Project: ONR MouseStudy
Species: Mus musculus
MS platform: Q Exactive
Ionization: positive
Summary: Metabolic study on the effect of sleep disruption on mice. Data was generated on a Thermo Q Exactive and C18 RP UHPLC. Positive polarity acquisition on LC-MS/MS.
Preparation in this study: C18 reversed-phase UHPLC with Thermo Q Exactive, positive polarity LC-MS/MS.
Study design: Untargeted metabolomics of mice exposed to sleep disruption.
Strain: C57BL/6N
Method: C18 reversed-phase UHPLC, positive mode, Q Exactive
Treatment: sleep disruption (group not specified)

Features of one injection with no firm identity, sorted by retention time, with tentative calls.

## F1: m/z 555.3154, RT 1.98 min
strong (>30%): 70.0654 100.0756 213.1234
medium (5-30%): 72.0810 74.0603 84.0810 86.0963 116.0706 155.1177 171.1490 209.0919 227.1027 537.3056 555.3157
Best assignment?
C30H43N4O6+; most likely C30H42N4O6 as [M+H]+. No structure assigned. This scan alone may not settle the call.
Annotated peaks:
  m/z 70.0654 C4H8N+
  m/z 72.0810 C4H10N+
  m/z 74.0603 C3H8NO+
  m/z 84.0810 C5H10N+
  m/z 86.0963 C5H12N+
  m/z 100.0756 C5H10NO+
  m/z 116.0706 C5H10NO2+
  m/z 155.1177 C8H15N2O+
  m/z 171.1490 C9H19N2O+
  m/z 209.0919 C10H13N2O3+
  m/z 213.1234 C10H17N2O3+
  m/z 227.1027 C10H15N2O4+
  m/z 537.3056 C30H41N4O5+ (H2O lost)
  m/z 555.3157 C30H43N4O6+ (precursor)

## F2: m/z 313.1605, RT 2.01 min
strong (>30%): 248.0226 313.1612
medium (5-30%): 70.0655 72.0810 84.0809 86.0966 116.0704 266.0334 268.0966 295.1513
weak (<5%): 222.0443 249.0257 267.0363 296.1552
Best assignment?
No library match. No confident formula. Neutral losses: H2O to 295.1513. By mass alone: 116.0704 C5H10NO2+, 86.0966 C5H12N+, 84.0809 C5H10N+, 72.0810 C4H10N+, 70.0655 C4H8N+. Possible markers: 86.0966 (leucine or isoleucine immonium), 84.0809 (lysine or pipecolate immonium), 70.0655 (proline immonium).

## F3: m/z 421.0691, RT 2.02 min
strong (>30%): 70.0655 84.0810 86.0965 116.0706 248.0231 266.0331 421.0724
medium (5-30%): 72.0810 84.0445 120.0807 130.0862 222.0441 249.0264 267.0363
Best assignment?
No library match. Candidate ion formulas, none certain: C18H17N2O8S+ (score 0.23, explains 97%). By mass alone: 120.0807 C8H10N+, 116.0706 C5H10NO2+, 86.0965 C5H12N+, 84.0810 C5H10N+, 84.0445 C4H6NO+, 72.0810 C4H10N+, 70.0655 C4H8N+. Possible markers: 86.0965 (leucine or isoleucine immonium), 84.0810 (lysine or pipecolate immonium), 70.0655 (proline immonium).

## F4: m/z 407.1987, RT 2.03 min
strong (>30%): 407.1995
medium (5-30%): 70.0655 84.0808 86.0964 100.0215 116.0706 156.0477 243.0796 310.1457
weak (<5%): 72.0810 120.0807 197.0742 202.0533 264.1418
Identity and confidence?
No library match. Candidate ion formulas, none certain: C21H31N2O4S+ (score 0.20, explains 97%). By mass alone: 120.0807 C8H10N+, 116.0706 C5H10NO2+, 86.0964 C5H12N+, 84.0808 C5H10N+, 72.0810 C4H10N+, 70.0655 C4H8N+. Possible markers: 86.0964 (leucine or isoleucine immonium), 84.0808 (lysine or pipecolate immonium), 70.0655 (proline immonium).

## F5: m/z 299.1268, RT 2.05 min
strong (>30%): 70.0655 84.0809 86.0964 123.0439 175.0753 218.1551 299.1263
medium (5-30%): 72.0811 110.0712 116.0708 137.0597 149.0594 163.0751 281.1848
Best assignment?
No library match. No confident formula. By mass alone: 116.0708 C5H10NO2+, 86.0964 C5H12N+, 84.0809 C5H10N+, 72.0811 C4H10N+, 70.0655 C4H8N+. Possible markers: 86.0964 (leucine or isoleucine immonium), 84.0809 (lysine or pipecolate immonium), 70.0655 (proline immonium).

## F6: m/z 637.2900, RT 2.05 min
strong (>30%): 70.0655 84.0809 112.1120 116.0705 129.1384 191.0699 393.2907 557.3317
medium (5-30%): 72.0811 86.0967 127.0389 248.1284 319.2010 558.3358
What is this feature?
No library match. No confident formula. By mass alone: 129.1384 C7H17N2+, 116.0705 C5H10NO2+, 112.1120 C7H14N+, 86.0967 C5H12N+, 84.0809 C5H10N+, 72.0811 C4H10N+, 70.0655 C4H8N+. Possible markers: 86.0967 (leucine or isoleucine immonium), 84.0809 (lysine or pipecolate immonium), 70.0655 (proline immonium).

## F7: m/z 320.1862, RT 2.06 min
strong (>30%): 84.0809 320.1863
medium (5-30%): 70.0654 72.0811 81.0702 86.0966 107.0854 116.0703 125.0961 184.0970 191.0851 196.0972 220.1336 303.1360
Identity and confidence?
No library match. Candidate ion formulas, none certain: C18H26NO4+ (score 0.67, explains 92%). If C18H26NO4+: fragment formulas: 220.1336 C13H18NO2+, 196.0972 C10H14NO3+, 191.0851 C15H11+, 184.0970 C9H14NO3+, 125.0961 C8H13O+, 116.0703 C5H10NO2+, 107.0854 C8H11+, 86.0966 C5H12N+, 84.0809 C5H10N+, 81.0702 C6H9+, 72.0811 C4H10N+, 70.0654 C4H8N+.

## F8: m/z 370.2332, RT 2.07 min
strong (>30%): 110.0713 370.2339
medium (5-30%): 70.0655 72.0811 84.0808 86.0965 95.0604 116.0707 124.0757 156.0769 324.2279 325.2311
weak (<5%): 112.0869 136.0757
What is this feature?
Ion formula probably C18H32N3O5+. This scan alone may not settle the call.
Annotated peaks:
  m/z 70.0655 C4H8N+
  m/z 72.0811 C4H10N+
  m/z 84.0808 C5H10N+
  m/z 86.0965 C5H12N+
  m/z 95.0604 C5H7N2+
  m/z 110.0713 C5H8N3+
  m/z 112.0869 C5H10N3+
  m/z 116.0707 C5H10NO2+
  m/z 124.0757 C7H10NO+
  m/z 136.0757 C8H10NO+
  m/z 156.0769 C6H10N3O2+
  m/z 324.2279 C17H30N3O3+ (CH2O2 lost)
  m/z 370.2339 C18H32N3O5+ (precursor)

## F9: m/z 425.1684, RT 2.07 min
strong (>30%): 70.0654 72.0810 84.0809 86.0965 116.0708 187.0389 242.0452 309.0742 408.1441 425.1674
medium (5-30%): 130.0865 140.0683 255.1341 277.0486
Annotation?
C23H25N2O6+; most likely C23H24N2O6 as [M+H]+. No structure assigned. This scan alone may not settle the call.
Annotated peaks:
  m/z 70.0654 C4H8N+
  m/z 72.0810 C4H10N+
  m/z 84.0809 C5H10N+
  m/z 86.0965 C5H12N+
  m/z 116.0708 C5H10NO2+
  m/z 130.0865 C6H12NO2+
  m/z 187.0389 C11H7O3+
  m/z 242.0452 C13H8NO4+ (C10H17NO2 lost)
  m/z 255.1341 C12H19N2O4+ (C11H6O2 lost)
  m/z 277.0486 C17H9O4+ (C6H16N2O2 lost)
  m/z 309.0742 C18H13O5+ (C5H12N2O lost)
  m/z 408.1441 C23H22NO6+ (NH3 lost)
  m/z 425.1674 C23H25N2O6+ (precursor)

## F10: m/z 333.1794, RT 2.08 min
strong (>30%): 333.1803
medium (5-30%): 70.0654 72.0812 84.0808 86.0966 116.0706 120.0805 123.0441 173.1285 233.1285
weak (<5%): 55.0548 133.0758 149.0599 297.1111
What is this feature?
Ion formula probably C18H25N2O4+.
Annotated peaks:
  m/z 55.0548 C4H7+
  m/z 70.0654 C4H8N+
  m/z 72.0812 C4H10N+
  m/z 84.0808 C5H10N+
  m/z 86.0966 C5H12N+
  m/z 116.0706 C5H10NO2+
  m/z 120.0805 C8H10N+
  m/z 123.0441 C7H7O2+
  m/z 133.0758 C8H9N2+
  m/z 149.0599 C9H9O2+ (C9H16N2O2 lost)
  m/z 173.1285 C8H17N2O2+ (C10H8O2 lost)
  m/z 233.1285 C13H17N2O2+ (C5H8O2 lost)
  m/z 333.1803 C18H25N2O4+ (precursor)

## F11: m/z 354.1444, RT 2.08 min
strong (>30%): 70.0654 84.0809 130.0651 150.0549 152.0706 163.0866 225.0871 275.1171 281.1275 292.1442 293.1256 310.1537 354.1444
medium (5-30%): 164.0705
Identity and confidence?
C19H20N3O4+; most likely C19H19N3O4 as [M+H]+. No structure assigned.
Annotated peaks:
  m/z 70.0654 C4H8N+
  m/z 84.0809 C5H10N+
  m/z 130.0651 C9H8N+
  m/z 150.0549 C8H8NO2+
  m/z 152.0706 C8H10NO2+
  m/z 163.0866 C9H11N2O+ (C10H9NO3 lost)
  m/z 164.0705 C9H10NO2+ (C10H10N2O2 lost)
  m/z 225.0871 C10H13N2O4+ (C9H7N lost)
  m/z 275.1171 C18H15N2O+ (CH5NO3 lost)
  m/z 281.1275 C17H17N2O2+ (C2H3NO2 lost)
  m/z 292.1442 C18H18N3O+ (CH2O3 lost)
  m/z 310.1537 C18H20N3O2+ (CO2 lost)
  m/z 354.1444 C19H20N3O4+ (precursor)
Chance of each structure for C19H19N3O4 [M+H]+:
  46% Cc1ncc(CO)c(C2NC(C(=O)O)Cc3c2[nH]c2ccccc32)c1O
  9% Cc1ncc(CO)c(C=NC(Cc2c[nH]c3ccccc23)C(=O)O)c1O
  3% O=C(O)C1=CC(=CC=NC(Cc2c[nH]c3ccccc23)C(=O)O)CCN1
  42% something else

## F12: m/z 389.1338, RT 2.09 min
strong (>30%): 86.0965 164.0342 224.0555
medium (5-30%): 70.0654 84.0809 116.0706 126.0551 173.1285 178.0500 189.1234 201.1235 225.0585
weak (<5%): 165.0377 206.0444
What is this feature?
C19H21N2O7+; most likely C19H20N2O7 as [M+H]+. No structure assigned. This scan alone may not settle the call.
Annotated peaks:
  m/z 70.0654 C4H8N+
  m/z 84.0809 C5H10N+
  m/z 86.0965 C5H12N+
  m/z 116.0706 C5H10NO2+
  m/z 126.0551 C6H8NO2+
  m/z 164.0342 C8H6NO3+
  m/z 178.0500 C9H8NO3+
  m/z 206.0444 C10H8NO4+ (C9H13NO3 lost)
  m/z 224.0555 C10H10NO5+ (C9H11NO2 lost)

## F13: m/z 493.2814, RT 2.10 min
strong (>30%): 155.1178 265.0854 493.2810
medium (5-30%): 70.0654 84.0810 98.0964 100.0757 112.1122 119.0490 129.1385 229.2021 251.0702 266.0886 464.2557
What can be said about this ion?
[M+H]+ of C28H36N4O4; a weak lead is O=C1C2c3cc(ccc3OC2c2ccc(O)cc2)C2CC(O)=NCCCN1CCCCNCCCN2 or something close to it.
Annotated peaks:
  m/z 70.0654 C4H8N+
  m/z 84.0810 C5H10N+
  m/z 98.0964 C6H12N+
  m/z 100.0757 C5H10NO+
  m/z 112.1122 C7H14N+
  m/z 119.0490 C8H7O+
  m/z 129.1385 C7H17N2+
  m/z 155.1178 C8H15N2O+
  m/z 229.2021 C11H25N4O+
  m/z 251.0702 C16H11O3+
  m/z 265.0854 C17H13O3+
  m/z 464.2557 C27H34N3O4+ (CH3N lost)
  m/z 493.2810 C28H37N4O4+ (precursor)
Chance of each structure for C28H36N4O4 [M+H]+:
  35% O=C1C2c3cc(ccc3OC2c2ccc(O)cc2)C2CC(O)=NCCCN1CCCCNCCCN2
  12% O=C1CC2NCCCNCCCCN(CCCN1)C(=O)C=Cc1ccc(O)c(c1)Oc1ccc2cc1
  11% O=C1CC2NCCCNCCCCN(CCCN1)C(=O)C1c3c(cccc32)OC1c1ccc(O)cc1
  6% O=C1CC2NCCCCNCCCN(CCCN1)C(=O)C1c3cc2ccc3OC1c1ccc(O)cc1
  36% something else

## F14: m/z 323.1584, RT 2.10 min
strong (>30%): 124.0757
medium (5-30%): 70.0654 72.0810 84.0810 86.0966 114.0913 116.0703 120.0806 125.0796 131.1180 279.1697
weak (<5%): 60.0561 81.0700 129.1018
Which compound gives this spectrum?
Ion formula probably C16H23N2O5+.
Annotated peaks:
  m/z 70.0654 C4H8N+
  m/z 72.0810 C4H10N+
  m/z 81.0700 C6H9+
  m/z 84.0810 C5H10N+
  m/z 86.0966 C5H12N+
  m/z 114.0913 C6H12NO+
  m/z 116.0703 C5H10NO2+
  m/z 120.0806 C8H10N+
  m/z 124.0757 C7H10NO+ (C9H13NO4 lost)
  m/z 131.1180 C6H15N2O+ (C10H8O4 lost)
  m/z 279.1697 C15H23N2O3+ (CO2 lost)

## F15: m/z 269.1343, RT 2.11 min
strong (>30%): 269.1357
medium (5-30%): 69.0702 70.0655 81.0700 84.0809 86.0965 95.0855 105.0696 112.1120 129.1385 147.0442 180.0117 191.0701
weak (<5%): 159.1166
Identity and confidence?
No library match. No confident formula. By mass alone: 159.1166 C12H15+, 105.0696 C8H9+, 95.0855 C7H11+, 81.0700 C6H9+, 70.0655 C4H8N+, 69.0702 C5H9+. Possible markers: 70.0655 (proline immonium).

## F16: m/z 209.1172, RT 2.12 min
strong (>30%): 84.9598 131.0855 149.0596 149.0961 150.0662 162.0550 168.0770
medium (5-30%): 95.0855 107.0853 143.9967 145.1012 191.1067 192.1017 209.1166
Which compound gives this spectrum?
Composition C12H17O3+; not identified further.
Annotated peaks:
  m/z 95.0855 C7H11+ (C5H6O3 lost)
  m/z 107.0853 C8H11+ (C4H6O3 lost)
  m/z 131.0855 C10H11+ (C2H6O3 lost)
  m/z 145.1012 C11H13+ (CH2O2 + H2O lost)
  m/z 149.0596 C9H9O2+ (C3H8O lost)
  m/z 149.0961 C10H13O+ (C2H4O2 lost)
  m/z 191.1067 C12H15O2+ (H2O lost)
  m/z 209.1166 C12H17O3+ (precursor)

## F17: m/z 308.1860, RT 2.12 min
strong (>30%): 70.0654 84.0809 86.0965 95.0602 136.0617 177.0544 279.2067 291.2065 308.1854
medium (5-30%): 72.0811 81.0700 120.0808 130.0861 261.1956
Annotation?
Ion formula probably C17H26NO4+. This scan alone may not settle the call.
Annotated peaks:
  m/z 70.0654 C4H8N+
  m/z 72.0811 C4H10N+
  m/z 81.0700 C6H9+
  m/z 84.0809 C5H10N+
  m/z 86.0965 C5H12N+
  m/z 120.0808 C8H10N+ (C9H16O4 lost)
  m/z 130.0861 C6H12NO2+ (C11H14O2 lost)
  m/z 136.0617 C4H10NO4+ (C13H16 lost)
  m/z 177.0544 C10H9O3+ (C7H17NO lost)
  m/z 308.1854 C17H26NO4+ (precursor)

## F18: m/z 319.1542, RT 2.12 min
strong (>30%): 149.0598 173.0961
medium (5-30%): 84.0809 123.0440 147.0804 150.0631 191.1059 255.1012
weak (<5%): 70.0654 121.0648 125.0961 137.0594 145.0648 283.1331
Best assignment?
Ion formula probably C18H23O5+.
Annotated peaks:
  m/z 121.0648 C8H9O+ (C10H14O4 lost)
  m/z 123.0440 C7H7O2+ (C11H16O3 lost)
  m/z 125.0961 C8H13O+ (C10H10O4 lost)
  m/z 137.0594 C8H9O2+ (C10H14O3 lost)
  m/z 145.0648 C10H9O+ (C8H14O4 lost)
  m/z 147.0804 C10H11O+ (C8H12O4 lost)
  m/z 149.0598 C9H9O2+ (C9H14O3 lost)
  m/z 173.0961 C12H13O+ (C6H10O4 lost)
  m/z 191.1059 C12H15O2+ (C6H8O3 lost)
  m/z 255.1012 C16H15O3+ (C2H8O2 lost)
  m/z 283.1331 C18H19O3+ (2 H2O lost)

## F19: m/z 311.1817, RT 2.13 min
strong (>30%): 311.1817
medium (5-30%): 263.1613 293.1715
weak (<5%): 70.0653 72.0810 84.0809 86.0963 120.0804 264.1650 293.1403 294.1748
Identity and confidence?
Ion formula probably C15H28NaO5+.
Annotated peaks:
  m/z 263.1613 C14H24NaO3+ (CH4O2 lost)
  m/z 293.1715 C15H26NaO4+ (H2O lost)
  m/z 311.1817 C15H28NaO5+ (precursor)

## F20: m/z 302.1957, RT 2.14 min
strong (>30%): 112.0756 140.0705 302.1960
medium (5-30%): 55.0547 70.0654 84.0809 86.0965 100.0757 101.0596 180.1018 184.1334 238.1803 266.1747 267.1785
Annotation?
C15H28NO5+; most likely C15H27NO5 as [M+H]+. No structure assigned.
Annotated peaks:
  m/z 55.0547 C4H7+
  m/z 70.0654 C4H8N+
  m/z 84.0809 C5H10N+
  m/z 86.0965 C5H12N+
  m/z 100.0757 C5H10NO+
  m/z 101.0596 C5H9O2+
  m/z 112.0756 C6H10NO+ (C9H18O4 lost)
  m/z 140.0705 C7H10NO2+ (C8H18O3 lost)
  m/z 184.1334 C10H18NO2+ (C5H10O3 lost)
  m/z 238.1803 C14H24NO2+ (CH2O2 + H2O lost)
  m/z 266.1747 C15H24NO3+ (2 H2O lost)
  m/z 302.1960 C15H28NO5+ (precursor)

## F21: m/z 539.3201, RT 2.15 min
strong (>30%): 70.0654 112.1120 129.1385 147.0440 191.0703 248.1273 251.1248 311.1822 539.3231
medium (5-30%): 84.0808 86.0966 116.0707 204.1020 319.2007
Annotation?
C30H43N4O5+; most likely C30H42N4O5 as [M+H]+. No structure assigned. This scan alone may not settle the call.
Annotated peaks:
  m/z 70.0654 C4H8N+
  m/z 84.0808 C5H10N+
  m/z 86.0966 C5H12N+
  m/z 112.1120 C7H14N+
  m/z 116.0707 C5H10NO2+
  m/z 129.1385 C7H17N2+
  m/z 147.0440 C9H7O2+
  m/z 191.0703 C11H11O3+
  m/z 204.1020 C12H14NO2+
  m/z 248.1273 C14H18NO3+
  m/z 319.2007 C18H27N2O3+
  m/z 539.3231 C30H43N4O5+ (precursor)

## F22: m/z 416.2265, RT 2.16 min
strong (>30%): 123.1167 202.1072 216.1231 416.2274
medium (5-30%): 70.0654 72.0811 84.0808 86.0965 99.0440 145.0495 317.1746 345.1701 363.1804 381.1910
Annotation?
Ion formula probably C20H34NO8+. This scan alone may not settle the call.
Annotated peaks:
  m/z 99.0440 C5H7O2+
  m/z 123.1167 C9H15+
  m/z 145.0495 C6H9O4+
  m/z 202.1072 C9H16NO4+
  m/z 216.1231 C10H18NO4+
  m/z 317.1746 C19H25O4+ (CH9NO4 lost)
  m/z 345.1701 C20H25O5+ (H9NO3 lost)
  m/z 363.1804 C20H27O6+ (2 H2O + NH3 lost)
  m/z 381.1910 C20H29O7+ (H2O + NH3 lost)
  m/z 416.2274 C20H34NO8+ (precursor)

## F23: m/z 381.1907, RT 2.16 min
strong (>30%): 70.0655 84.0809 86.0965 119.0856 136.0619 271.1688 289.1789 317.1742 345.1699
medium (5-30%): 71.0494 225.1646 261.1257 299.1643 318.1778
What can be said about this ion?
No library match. Candidate ion formulas, none certain: C21H25N4O3+ (score 0.56, explains 96%). Top candidate: [M+H]+ of C21H24N4O3. If C21H25N4O3+: peaks explained: 345.1699 C21H21N4O+, 317.1742 C20H21N4+, 299.1643 C19H23O3+, 271.1688 C18H23O2+, 225.1646 C17H21+, 119.0856 C9H11+, 86.0965 C5H12N+, 84.0809 C5H10N+, 71.0494 C4H7O+, 70.0655 C4H8N+. Neutral losses: 2 H2O to 345.1699, CH2O2 + H2O to 317.1742.

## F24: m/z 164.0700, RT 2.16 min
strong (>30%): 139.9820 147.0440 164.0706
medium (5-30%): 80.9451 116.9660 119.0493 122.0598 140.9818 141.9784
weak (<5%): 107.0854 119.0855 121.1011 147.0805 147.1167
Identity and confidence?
C9H10NO2+; most likely C9H9NO2 as [M+H]+. No structure assigned.

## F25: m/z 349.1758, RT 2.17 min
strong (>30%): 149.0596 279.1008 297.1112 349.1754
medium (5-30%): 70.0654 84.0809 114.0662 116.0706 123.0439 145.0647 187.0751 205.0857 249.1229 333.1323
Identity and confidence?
Ion formula probably C18H25N2O5+. This scan alone may not settle the call.
Annotated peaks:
  m/z 70.0654 C4H8N+
  m/z 84.0809 C5H10N+
  m/z 116.0706 C5H10NO2+
  m/z 123.0439 C7H7O2+
  m/z 145.0647 C10H9O+
  m/z 149.0596 C9H9O2+
  m/z 187.0751 C12H11O2+ (C6H14N2O3 lost)
  m/z 205.0857 C12H13O3+ (C6H12N2O2 lost)
  m/z 249.1229 C13H17N2O3+ (C5H8O2 lost)
  m/z 349.1754 C18H25N2O5+ (precursor)

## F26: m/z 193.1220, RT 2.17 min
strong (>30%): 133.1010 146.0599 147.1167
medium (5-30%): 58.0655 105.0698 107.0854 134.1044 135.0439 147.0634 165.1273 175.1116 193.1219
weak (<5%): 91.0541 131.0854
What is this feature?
Composition C12H17O2+; not identified further.
Annotated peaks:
  m/z 91.0541 C7H7+ (C5H10O2 lost)
  m/z 105.0698 C8H9+ (C4H8O2 lost)
  m/z 107.0854 C8H11+ (C4H6O2 lost)
  m/z 131.0854 C10H11+ (C2H6O2 lost)
  m/z 133.1010 C10H13+ (C2H4O2 lost)
  m/z 135.0439 C8H7O2+ (C4H10 lost)
  m/z 147.1167 C11H15+ (CH2O2 lost)
  m/z 165.1273 C11H17O+ (CO lost)
  m/z 175.1116 C12H15O+ (H2O lost)
  m/z 193.1219 C12H17O2+ (precursor)

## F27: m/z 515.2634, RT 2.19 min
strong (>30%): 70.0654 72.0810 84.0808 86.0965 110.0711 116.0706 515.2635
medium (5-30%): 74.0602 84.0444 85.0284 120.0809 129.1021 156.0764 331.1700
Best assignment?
Ion formula probably C28H36N4NaO4+. This ion alone may not settle the call.
Annotated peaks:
  m/z 70.0654 C4H8N+
  m/z 72.0810 C4H10N+
  m/z 74.0602 C3H8NO+
  m/z 84.0444 C4H6NO+
  m/z 84.0808 C5H10N+
  m/z 85.0284 C4H5O2+
  m/z 86.0965 C5H12N+
  m/z 110.0711 C5H8N3+
  m/z 116.0706 C5H10NO2+
  m/z 120.0809 C8H10N+
  m/z 129.1021 C6H13N2O+
  m/z 156.0764 C6H10N3O2+
  m/z 331.1700 C23H23O2+ (C5H13N4NaO2 lost)
  m/z 515.2635 C28H36N4NaO4+ (precursor)

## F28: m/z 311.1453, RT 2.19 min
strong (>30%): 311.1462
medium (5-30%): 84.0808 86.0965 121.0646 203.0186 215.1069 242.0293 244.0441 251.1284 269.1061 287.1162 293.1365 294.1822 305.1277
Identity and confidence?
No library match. No confident formula. Neutral losses: H2O to 293.1365. By mass alone: 86.0965 C5H12N+, 84.0808 C5H10N+. Possible markers: 86.0965 (leucine or isoleucine immonium), 84.0808 (lysine or pipecolate immonium).

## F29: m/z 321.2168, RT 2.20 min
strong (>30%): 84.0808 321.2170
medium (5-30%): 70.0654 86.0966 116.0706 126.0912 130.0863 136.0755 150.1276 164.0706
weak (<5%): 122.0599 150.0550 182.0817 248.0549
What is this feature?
Ion formula probably C18H29N2O3+. This scan alone may not settle the call.
Annotated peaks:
  m/z 70.0654 C4H8N+
  m/z 84.0808 C5H10N+
  m/z 86.0966 C5H12N+
  m/z 116.0706 C5H10NO2+
  m/z 122.0599 C7H8NO+ (C11H21NO2 lost)
  m/z 126.0912 C7H12NO+ (C11H17NO2 lost)
  m/z 130.0863 C6H12NO2+ (C12H17NO lost)
  m/z 136.0755 C8H10NO+ (C10H19NO2 lost)
  m/z 150.0550 C8H8NO2+ (C10H21NO lost)
  m/z 150.1276 C10H16N+ (C8H13NO3 lost)
  m/z 164.0706 C9H10NO2+ (C9H19NO lost)
  m/z 182.0817 C9H12NO3+ (C9H17N lost)
  m/z 321.2170 C18H29N2O3+ (precursor)
